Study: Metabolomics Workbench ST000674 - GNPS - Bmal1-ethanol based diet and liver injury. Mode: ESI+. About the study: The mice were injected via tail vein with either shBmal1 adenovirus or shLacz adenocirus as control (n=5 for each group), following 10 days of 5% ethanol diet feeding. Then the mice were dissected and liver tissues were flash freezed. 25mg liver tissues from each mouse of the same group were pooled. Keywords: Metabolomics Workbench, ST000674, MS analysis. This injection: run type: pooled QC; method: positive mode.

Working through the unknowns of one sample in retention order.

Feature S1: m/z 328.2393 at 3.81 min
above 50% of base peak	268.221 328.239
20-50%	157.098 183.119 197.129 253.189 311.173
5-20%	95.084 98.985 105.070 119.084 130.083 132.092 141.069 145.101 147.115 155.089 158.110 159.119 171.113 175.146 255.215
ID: Fragments with one fitting formula: 145.101 C11H13+, 105.070 C8H9+. No confident formula. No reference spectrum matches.

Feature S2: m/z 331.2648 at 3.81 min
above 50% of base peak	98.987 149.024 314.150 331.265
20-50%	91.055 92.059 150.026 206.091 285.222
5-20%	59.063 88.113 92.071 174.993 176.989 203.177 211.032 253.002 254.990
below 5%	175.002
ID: Fragments with one fitting formula: 92.071 C3H10NO2+, 91.055 C7H7+, 88.113 C5H14N+. Often a marker: 91.055 (benzyl or tropylium); isomers are possible. No confident formula. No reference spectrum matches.

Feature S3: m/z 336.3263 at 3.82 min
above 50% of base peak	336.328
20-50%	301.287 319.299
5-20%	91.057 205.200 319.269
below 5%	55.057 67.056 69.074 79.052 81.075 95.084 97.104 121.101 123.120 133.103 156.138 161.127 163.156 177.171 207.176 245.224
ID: Precursor loses NH3 to 319.299. Tentative composition C22H42NO+.

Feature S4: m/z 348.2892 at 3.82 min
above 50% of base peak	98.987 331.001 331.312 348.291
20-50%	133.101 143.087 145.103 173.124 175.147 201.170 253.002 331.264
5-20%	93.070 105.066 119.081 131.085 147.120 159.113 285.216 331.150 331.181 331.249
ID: Precursor loses NH3 to 331.264. Tentative composition C22H38NO2+. Some main peaks are unassigned, so the spectrum may be mixed.

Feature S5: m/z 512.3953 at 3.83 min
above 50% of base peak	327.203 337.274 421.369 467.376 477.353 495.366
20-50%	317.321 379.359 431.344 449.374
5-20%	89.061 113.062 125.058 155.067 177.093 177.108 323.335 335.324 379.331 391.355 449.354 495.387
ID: Precursor loses CH3NO to 467.376. Tentative composition C29H54NO6+. Estimated probability 0.65.

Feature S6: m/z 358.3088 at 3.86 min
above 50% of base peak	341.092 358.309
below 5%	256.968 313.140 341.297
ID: Tentative composition C22H41NNaO+. This ion alone may not settle the call.

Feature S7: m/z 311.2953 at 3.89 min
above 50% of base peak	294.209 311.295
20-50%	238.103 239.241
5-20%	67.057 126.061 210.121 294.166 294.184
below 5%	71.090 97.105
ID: Tentative composition C20H39O2+. A better scan would help confirm this.

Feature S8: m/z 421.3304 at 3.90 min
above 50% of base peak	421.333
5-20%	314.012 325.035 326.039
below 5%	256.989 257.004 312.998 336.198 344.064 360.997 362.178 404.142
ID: Tentative composition C26H45O4+.

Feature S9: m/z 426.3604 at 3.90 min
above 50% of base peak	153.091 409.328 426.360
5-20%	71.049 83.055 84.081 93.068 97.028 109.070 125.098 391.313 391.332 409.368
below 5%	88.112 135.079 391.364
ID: Tentative composition C25H48NO4+. A better scan would help confirm this.

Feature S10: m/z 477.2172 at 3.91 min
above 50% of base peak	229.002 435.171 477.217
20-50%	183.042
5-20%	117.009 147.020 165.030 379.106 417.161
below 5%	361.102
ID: Precursor loses C3H6 to 435.171. Tentative composition C22H39O7P2+. Class: Benzene and substituted derivatives. Estimated probability 0.74.

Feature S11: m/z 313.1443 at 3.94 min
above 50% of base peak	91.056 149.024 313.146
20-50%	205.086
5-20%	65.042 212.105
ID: The ion is C19H21O4+. Class: Benzene and substituted derivatives. Estimated probability 1.00.

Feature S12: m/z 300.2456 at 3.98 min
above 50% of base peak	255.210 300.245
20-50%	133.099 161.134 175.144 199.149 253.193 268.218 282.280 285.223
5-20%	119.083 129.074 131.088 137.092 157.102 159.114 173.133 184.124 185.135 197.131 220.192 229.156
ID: Fragments with one fitting formula: 157.102 C12H13+. No confident formula. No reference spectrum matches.

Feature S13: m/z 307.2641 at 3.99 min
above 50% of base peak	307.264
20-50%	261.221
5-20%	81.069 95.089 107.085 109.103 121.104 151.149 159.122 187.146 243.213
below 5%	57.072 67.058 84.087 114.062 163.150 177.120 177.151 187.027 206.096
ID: Likely formula C20H34O2 ([M+H]+, ion C20H35O2+).

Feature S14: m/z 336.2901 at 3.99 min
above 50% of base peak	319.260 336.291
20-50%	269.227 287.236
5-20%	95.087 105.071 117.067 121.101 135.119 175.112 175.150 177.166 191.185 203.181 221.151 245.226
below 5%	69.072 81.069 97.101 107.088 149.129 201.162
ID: Precursor loses C3H9NO2 to 245.226. Tentative composition C21H38NO2+. A better scan would help confirm this.

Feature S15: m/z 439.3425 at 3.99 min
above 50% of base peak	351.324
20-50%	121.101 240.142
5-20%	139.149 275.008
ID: Fragments with one fitting formula: 139.149 C10H19+, 121.101 C9H13+. Tentative formulas, best first: C26H47O5+ 0.46. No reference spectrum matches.

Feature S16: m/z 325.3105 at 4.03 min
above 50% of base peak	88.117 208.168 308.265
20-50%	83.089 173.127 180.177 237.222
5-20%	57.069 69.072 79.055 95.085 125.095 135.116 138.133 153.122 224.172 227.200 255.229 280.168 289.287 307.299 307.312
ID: Precursor loses H2O to 307.299. Tentative composition C21H41O2+. This ion alone may not settle the call.

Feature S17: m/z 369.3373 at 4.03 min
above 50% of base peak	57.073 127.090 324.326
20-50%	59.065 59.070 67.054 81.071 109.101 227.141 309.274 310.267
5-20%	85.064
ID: Fragments with one fitting formula: 109.101 C8H13+, 67.054 C5H7+. No confident formula. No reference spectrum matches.

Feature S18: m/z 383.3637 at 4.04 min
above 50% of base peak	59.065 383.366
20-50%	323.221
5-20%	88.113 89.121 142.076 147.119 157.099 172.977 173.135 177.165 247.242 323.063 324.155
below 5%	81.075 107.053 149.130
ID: The ion is C23H47N2O2+. This ion alone may not settle the call.

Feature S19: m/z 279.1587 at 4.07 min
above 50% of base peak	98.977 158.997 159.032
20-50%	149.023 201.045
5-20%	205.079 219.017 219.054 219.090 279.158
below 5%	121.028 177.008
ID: Tentative composition C16H23O4+. Possibly formed in the source. Some main peaks are unassigned, so the spectrum may be mixed.

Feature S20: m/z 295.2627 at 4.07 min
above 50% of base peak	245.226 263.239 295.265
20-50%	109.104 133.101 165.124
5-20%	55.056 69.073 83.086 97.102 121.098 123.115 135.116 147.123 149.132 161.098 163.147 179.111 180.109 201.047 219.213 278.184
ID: Likely formula C19H34O2 ([M+H]+, ion C19H35O2+). Class: Fatty Acyls. Estimated probability 0.82.

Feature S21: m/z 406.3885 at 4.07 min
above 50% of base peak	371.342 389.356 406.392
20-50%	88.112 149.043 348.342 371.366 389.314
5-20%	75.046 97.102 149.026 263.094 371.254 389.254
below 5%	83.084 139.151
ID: Fragments with one fitting formula: 97.102 C7H13+, 88.112 C5H14N+. No confident formula. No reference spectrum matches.

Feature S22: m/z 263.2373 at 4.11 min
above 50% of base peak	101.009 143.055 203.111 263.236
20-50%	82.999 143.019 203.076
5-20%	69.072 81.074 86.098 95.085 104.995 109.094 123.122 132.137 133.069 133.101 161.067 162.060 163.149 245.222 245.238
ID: Fragments with one fitting formula: 163.149 C12H19+, 133.101 C10H13+. No confident formula. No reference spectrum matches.
